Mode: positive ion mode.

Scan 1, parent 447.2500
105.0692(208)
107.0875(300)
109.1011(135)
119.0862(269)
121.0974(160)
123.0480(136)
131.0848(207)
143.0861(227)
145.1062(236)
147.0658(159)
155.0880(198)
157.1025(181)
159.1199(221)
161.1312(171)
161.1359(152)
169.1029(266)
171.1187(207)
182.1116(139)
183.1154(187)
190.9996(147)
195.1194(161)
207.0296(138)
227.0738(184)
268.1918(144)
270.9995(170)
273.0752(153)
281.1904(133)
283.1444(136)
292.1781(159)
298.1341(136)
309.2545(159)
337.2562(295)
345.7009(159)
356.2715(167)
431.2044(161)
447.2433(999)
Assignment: Ion formula probably C24H40KO5+. This ion alone may not settle the call. Retention time: 5.2 min. Energy setting: 15.

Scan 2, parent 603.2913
105.0706(196) "C8H9+"
117.0698(155) "C9H9+"
119.0861(209) "C9H11+"
121.1021(122) "C9H13+"
129.0715(62)
131.0867(227) "C10H11+"
133.1011(222) "C10H13+"
145.1018(184) "C11H13+"
147.1158(65)
147.1194(67)
155.0107(718) "C3H8O5P+"
157.1023(135) "C12H13+"
159.1180(60) "C12H15+"
161.1322(120) "C12H17+"
171.1180(157) "C13H15+"
173.1331(99) "C13H17+"
175.1487(148) "C13H19+"
185.1335(211) "C14H17+"
187.1486(116) "C14H19+"
189.1651(192) "C14H21+"
199.1494(143) "C15H19+"
203.1785(242)
213.1640(120) "C16H21+"
243.2109(107) "C18H27+"
245.2236(65)
259.2058(77) "C18H27O+"
259.2410(168)
269.2264(863) "C20H29+"
270.2305(222)
287.2372(999) "C20H31O+"
288.2397(149)
317.0636(163) "C9H18O10P+"
361.2727(423)
362.2765(80)
441.2364(125)
603.2910(171) "precursor"
Assignment: Ion formula probably C29H48O11P+. (p = 0.73). Retention time: 5.2 min. Energy setting: 15.

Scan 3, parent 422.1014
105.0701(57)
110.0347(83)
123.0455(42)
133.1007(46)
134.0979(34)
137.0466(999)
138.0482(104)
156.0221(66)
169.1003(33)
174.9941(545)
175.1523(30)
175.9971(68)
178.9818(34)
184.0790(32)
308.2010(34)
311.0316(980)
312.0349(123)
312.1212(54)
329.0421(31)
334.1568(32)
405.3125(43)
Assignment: By mass alone: 110.0347 C4H4N3O+, 105.0701 C8H9+. Retention time: 6.4 min. Energy setting: 15.

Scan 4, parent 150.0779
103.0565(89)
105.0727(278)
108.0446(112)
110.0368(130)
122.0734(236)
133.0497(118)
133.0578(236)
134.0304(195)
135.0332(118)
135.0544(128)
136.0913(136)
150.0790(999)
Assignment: Ion formula probably C6H8N5+. This scan alone may not settle the call. Much of the strong signal is not assigned to this ion. Retention time: 6.7 min. Energy setting: 15.

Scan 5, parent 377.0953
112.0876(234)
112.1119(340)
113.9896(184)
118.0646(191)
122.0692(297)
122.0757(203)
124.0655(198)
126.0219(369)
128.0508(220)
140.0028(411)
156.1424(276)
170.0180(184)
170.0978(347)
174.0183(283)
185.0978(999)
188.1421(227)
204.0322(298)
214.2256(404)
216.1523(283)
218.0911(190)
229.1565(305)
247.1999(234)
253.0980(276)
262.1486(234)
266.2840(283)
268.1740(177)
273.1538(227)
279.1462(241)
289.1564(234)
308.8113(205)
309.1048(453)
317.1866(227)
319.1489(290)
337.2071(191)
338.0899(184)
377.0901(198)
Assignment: By mass alone: 170.0978 C12H12N+, 112.1119 C7H14N+. Retention time: 7.0 min. Energy setting: 15.

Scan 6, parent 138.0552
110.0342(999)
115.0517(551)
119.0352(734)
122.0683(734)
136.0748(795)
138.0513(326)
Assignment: Ion formula probably C7H8NO2+. Much of the strong signal is not assigned to this ion. Retention time: 7.1 min. Energy setting: 15.

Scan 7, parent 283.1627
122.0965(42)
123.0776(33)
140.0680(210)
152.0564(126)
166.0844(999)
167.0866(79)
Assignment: Candidate ion formulas, none certain: C12H24N2NaO4+ (60% of fragment height). Retention time: 7.5 min. Energy setting: 15.

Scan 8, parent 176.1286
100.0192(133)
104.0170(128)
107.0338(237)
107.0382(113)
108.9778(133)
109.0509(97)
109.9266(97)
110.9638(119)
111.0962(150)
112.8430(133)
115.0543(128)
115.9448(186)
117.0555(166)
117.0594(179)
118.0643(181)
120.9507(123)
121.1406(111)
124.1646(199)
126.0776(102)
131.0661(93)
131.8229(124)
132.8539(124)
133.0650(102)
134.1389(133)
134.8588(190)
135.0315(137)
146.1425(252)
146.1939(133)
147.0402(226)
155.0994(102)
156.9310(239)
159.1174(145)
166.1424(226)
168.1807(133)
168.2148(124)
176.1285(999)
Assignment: Ion formula probably C8H18NO3+. This scan alone may not settle the call. Much of the strong signal is not assigned to this ion. Retention time: 9.0 min. Energy setting: 15.

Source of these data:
Acquired on: Waters SYNAPT G2-S
